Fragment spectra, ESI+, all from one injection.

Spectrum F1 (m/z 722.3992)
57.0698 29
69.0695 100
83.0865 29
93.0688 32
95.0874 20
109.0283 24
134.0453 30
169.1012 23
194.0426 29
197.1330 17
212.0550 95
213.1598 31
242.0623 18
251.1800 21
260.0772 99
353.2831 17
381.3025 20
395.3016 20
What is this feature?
Low-mass fragments fit 169.1012 C13H13+, 83.0865 C6H11+, 69.0695 C5H9+, 57.0698 C4H9+. No formula scored well. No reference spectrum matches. Retention 8.4 min.

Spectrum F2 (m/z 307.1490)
41.0376 29 C3H5+
43.0540 32 C3H7+
55.0542 72 C4H7+
67.0533 32 C5H7+
69.0703 21 C5H9+
81.0702 18 C6H9+
103.0530 20 C8H7+
131.0508 18
135.0452 20
150.0310 20 C8H6O3+•
163.0394 32 C9H7O3+
173.0220 22
175.0377 100
187.0372 64
189.0550 26
191.0339 29
201.0542 27
289.1433 19
What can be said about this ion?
Ion formula probably C15H24NaO5+. The call may need more than this one scan. Estimated probability 0.61. Retention 9.1 min.

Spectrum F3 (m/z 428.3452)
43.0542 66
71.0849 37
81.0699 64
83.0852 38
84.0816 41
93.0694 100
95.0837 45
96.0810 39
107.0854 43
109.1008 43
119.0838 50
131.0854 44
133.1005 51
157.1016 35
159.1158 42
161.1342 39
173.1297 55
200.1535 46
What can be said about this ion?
Low-mass fragments fit 157.1016 C12H13+, 133.1005 C10H13+, 131.0854 C10H11+, 109.1008 C8H13+, 107.0854 C8H11+, 96.0810 C6H10N+, 93.0694 C7H9+, 84.0816 C5H10N+, 83.0852 C6H11+, 81.0699 C6H9+, 71.0849 C5H11+, 43.0542 C3H7+. No formula scored well. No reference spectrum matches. Retention 8.4 min.

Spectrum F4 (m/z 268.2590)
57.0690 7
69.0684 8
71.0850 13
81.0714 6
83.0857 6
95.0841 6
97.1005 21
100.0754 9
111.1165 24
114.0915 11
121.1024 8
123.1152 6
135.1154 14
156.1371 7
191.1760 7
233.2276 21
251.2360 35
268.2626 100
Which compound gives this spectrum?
Low-mass fragments fit 57.0690 C4H9+. No formula scored well. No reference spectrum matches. Retention 8.2 min.

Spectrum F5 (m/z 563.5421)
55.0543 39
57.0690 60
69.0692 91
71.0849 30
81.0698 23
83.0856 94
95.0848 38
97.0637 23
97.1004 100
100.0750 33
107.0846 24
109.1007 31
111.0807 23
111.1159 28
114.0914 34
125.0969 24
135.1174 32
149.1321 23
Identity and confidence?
Low-mass fragments fit 149.1321 C11H17+, 135.1174 C10H15+, 125.0969 C8H13O+, 111.1159 C8H15+, 111.0807 C7H11O+, 109.1007 C8H13+, 97.1004 C7H13+, 95.0848 C7H11+, 83.0856 C6H11+, 81.0698 C6H9+, 71.0849 C5H11+, 69.0692 C5H9+, 57.0690 C4H9+, 55.0543 C4H7+. No formula scored well. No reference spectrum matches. Retention 8.5 min.

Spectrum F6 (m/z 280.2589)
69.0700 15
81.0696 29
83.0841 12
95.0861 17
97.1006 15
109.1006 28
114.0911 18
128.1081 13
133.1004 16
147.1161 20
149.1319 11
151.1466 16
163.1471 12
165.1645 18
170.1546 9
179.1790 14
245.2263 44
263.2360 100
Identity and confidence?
Low-mass fragments fit 69.0700 C5H9+. No formula scored well. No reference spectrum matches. Retention 8.1 min.

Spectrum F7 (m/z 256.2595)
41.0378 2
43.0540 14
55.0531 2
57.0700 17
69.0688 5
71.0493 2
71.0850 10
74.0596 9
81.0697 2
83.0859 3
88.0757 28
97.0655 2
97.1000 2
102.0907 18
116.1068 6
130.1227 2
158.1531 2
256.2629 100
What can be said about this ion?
Low-mass fragments fit 55.0531 C4H7+, 43.0540 C3H7+, 41.0378 C3H5+. No formula scored well. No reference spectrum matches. Retention 8.3 min.

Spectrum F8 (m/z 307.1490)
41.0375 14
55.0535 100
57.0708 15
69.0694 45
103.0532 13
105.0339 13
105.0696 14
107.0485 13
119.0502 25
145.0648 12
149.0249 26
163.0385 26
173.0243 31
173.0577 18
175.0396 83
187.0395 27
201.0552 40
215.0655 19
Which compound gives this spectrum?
Low-mass fragments fit 105.0696 C8H9+, 69.0694 C5H9+, 57.0708 C4H9+, 55.0535 C4H7+, 41.0375 C3H5+. No formula scored well. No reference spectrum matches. Retention 8.5 min.

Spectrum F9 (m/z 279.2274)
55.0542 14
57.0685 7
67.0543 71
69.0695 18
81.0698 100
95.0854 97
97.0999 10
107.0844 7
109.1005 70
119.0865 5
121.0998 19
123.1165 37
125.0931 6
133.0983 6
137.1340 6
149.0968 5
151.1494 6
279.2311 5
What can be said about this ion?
Low-mass fragments fit 69.0695 C5H9+, 67.0543 C5H7+, 55.0542 C4H7+. Tentative formulas, best first: C13H31N2O4+, score 0.25. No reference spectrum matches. Retention 8.4 min.

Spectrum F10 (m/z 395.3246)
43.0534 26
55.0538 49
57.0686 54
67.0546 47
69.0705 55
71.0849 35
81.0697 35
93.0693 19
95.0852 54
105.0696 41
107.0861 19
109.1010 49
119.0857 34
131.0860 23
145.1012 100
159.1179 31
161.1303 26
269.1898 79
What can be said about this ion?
Low-mass fragments fit 145.1012 C11H13+, 131.0860 C10H11+, 119.0857 C9H11+, 109.1010 C8H13+, 107.0861 C8H11+, 105.0696 C8H9+, 95.0852 C7H11+, 93.0693 C7H9+, 81.0697 C6H9+, 71.0849 C5H11+, 69.0705 C5H9+, 67.0546 C5H7+, 55.0538 C4H7+, 43.0534 C3H7+. Tentative formulas, best first: C23H43N2O3+, score 0.36. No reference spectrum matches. Retention 9.0 min.

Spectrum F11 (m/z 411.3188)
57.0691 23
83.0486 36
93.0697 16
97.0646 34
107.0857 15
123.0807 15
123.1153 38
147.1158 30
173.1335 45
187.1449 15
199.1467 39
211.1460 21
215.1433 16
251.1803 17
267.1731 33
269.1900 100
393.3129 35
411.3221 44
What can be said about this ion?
Low-mass fragments fit 123.0807 C8H11O+, 107.0857 C8H11+, 93.0697 C7H9+, 57.0691 C4H9+. No formula scored well. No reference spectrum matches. Retention 8.7 min.

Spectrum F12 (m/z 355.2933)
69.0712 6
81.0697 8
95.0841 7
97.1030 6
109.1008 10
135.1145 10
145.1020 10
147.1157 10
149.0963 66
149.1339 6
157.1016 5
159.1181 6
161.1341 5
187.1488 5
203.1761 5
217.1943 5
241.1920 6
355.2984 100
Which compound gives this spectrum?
Low-mass fragments fit 149.0963 C10H13O+, 145.1020 C11H13+, 109.1008 C8H13+, 81.0697 C6H9+. Tentative formulas, best first: C20H39N2O3+, score 0.20. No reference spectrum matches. Retention 8.2 min.

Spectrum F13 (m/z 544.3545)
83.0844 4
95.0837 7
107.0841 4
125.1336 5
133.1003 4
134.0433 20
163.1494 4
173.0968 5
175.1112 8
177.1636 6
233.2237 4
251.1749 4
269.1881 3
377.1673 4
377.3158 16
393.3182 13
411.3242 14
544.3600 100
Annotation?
Low-mass fragments fit 133.1003 C10H13+, 83.0844 C6H11+. No formula scored well. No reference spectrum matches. Retention 8.1 min.

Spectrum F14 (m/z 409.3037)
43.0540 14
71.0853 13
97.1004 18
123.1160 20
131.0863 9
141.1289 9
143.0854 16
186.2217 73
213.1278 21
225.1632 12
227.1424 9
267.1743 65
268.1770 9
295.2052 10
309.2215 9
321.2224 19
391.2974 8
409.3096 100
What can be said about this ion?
Low-mass fragments fit 143.0854 C11H11+, 131.0863 C10H11+, 123.1160 C9H15+, 97.1004 C7H13+, 71.0853 C5H11+, 43.0540 C3H7+. Tentative formulas, best first: C23H41N2O4+, score 0.18. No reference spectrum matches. Retention 8.4 min.

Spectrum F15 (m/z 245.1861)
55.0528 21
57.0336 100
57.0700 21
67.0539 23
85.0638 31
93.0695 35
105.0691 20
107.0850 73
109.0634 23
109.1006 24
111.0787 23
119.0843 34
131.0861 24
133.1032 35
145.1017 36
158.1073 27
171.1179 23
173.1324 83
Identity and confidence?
Low-mass fragments fit 109.1006 C8H13+, 107.0850 C8H11+, 93.0695 C7H9+, 67.0539 C5H7+, 57.0700 C4H9+, 57.0336 C3H5O+. No formula scored well. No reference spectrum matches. Retention 8.4 min.

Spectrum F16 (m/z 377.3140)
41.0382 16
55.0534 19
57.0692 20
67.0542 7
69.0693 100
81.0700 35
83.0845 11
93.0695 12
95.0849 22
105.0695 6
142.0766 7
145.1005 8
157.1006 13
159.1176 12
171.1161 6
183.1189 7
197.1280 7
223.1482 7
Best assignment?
Low-mass fragments fit 171.1161 C13H15+, 159.1176 C12H15+, 157.1006 C12H13+, 145.1005 C11H13+, 105.0695 C8H9+, 95.0849 C7H11+, 93.0695 C7H9+, 83.0845 C6H11+, 81.0700 C6H9+, 69.0693 C5H9+, 67.0542 C5H7+, 57.0692 C4H9+, 55.0534 C4H7+, 41.0382 C3H5+. Tentative formulas, best first: C23H41N2O2+, score 0.46. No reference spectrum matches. Retention 8.7 min.

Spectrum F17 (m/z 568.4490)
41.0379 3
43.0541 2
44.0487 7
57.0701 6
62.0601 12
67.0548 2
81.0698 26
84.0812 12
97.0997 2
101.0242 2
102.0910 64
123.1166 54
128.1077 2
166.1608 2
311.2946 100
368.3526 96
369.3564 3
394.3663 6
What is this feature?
Low-mass fragments fit 123.1166 C9H15+, 84.0812 C5H10N+, 81.0698 C6H9+, 62.0601 C2H8NO+, 57.0701 C4H9+, 44.0487 C2H6N+. No formula scored well. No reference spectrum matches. Retention 8.8 min.

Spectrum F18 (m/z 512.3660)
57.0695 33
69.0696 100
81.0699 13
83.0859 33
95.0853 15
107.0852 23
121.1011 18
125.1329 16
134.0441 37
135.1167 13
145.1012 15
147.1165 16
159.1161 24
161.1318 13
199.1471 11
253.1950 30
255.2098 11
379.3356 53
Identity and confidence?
Low-mass fragments fit 161.1318 C12H17+, 159.1161 C12H15+, 147.1165 C11H15+, 145.1012 C11H13+, 135.1167 C10H15+, 125.1329 C9H17+, 121.1011 C9H13+, 107.0852 C8H11+, 95.0853 C7H11+, 83.0859 C6H11+, 81.0699 C6H9+, 69.0696 C5H9+, 57.0695 C4H9+. No formula scored well. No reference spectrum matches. Retention 8.6 min.

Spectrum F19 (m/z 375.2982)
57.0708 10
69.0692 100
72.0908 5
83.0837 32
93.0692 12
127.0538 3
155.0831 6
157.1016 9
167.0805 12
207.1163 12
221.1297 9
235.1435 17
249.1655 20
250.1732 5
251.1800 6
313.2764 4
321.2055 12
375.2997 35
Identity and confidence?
Low-mass fragments fit 157.1016 C12H13+, 93.0692 C7H9+, 69.0692 C5H9+, 57.0708 C4H9+. No formula scored well. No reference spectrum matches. Retention 8.6 min.

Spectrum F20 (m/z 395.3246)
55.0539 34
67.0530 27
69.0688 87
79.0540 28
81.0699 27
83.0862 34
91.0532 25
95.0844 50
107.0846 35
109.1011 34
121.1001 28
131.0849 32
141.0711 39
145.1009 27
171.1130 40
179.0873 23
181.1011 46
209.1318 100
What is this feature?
Low-mass fragments fit 145.1009 C11H13+, 131.0849 C10H11+, 109.1011 C8H13+, 83.0862 C6H11+, 81.0699 C6H9+, 79.0540 C6H7+, 69.0688 C5H9+, 55.0539 C4H7+. Tentative formulas, best first: C23H43N2O3+, score 0.42. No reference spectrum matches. Retention 8.2 min.

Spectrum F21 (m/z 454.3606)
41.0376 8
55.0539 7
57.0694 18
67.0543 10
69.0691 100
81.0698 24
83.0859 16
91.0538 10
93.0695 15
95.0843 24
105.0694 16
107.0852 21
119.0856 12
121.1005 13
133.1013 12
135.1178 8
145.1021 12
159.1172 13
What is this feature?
Low-mass fragments fit 159.1172 C12H15+, 133.1013 C10H13+, 121.1005 C9H13+, 119.0856 C9H11+, 107.0852 C8H11+, 105.0694 C8H9+, 93.0695 C7H9+, 91.0538 C7H7+, 83.0859 C6H11+, 81.0698 C6H9+, 69.0691 C5H9+, 67.0543 C5H7+, 57.0694 C4H9+, 55.0539 C4H7+, 41.0376 C3H5+. No formula scored well. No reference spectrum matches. Retention 9.1 min.

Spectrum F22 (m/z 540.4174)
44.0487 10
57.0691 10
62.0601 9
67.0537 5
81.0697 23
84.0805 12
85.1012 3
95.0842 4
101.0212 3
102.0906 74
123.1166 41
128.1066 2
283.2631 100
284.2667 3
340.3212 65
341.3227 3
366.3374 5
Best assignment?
Low-mass fragments fit 123.1166 C9H15+, 84.0805 C5H10N+, 81.0697 C6H9+, 62.0601 C2H8NO+, 57.0691 C4H9+, 44.0487 C2H6N+. No formula scored well. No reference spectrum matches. Retention 8.3 min.

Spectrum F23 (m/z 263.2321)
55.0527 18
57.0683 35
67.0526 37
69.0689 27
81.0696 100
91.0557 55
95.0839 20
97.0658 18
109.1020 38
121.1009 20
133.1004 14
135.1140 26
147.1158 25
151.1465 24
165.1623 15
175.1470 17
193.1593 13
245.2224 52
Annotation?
Mass differences fit H2O to 245.2224. Low-mass fragments fit 69.0689 C5H9+. No formula scored well. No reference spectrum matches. Retention 8.3 min.

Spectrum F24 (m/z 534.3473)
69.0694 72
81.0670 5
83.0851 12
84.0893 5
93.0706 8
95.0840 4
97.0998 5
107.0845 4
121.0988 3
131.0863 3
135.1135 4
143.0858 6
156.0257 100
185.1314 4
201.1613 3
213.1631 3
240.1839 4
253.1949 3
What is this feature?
Low-mass fragments fit 143.0858 C11H11+, 93.0706 C7H9+, 83.0851 C6H11+, 69.0694 C5H9+. No formula scored well. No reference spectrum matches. Retention 8.7 min.

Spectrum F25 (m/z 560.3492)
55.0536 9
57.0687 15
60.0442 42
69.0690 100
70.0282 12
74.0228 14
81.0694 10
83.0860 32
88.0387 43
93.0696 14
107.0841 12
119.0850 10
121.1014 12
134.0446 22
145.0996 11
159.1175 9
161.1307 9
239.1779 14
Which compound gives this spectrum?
Low-mass fragments fit 159.1175 C12H15+, 121.1014 C9H13+, 119.0850 C9H11+, 93.0696 C7H9+, 88.0387 C3H6NO2+, 83.0860 C6H11+, 81.0694 C6H9+, 74.0228 C2H4NO2+, 70.0282 C3H4NO+, 69.0690 C5H9+, 60.0442 C2H6NO+, 57.0687 C4H9+, 55.0536 C4H7+. No formula scored well. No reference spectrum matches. Retention 8.9 min.

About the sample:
Organism or sample type: Penicillium atrosanguineum
Acquired on: 6545 Q-TOF LC/MS
Preparation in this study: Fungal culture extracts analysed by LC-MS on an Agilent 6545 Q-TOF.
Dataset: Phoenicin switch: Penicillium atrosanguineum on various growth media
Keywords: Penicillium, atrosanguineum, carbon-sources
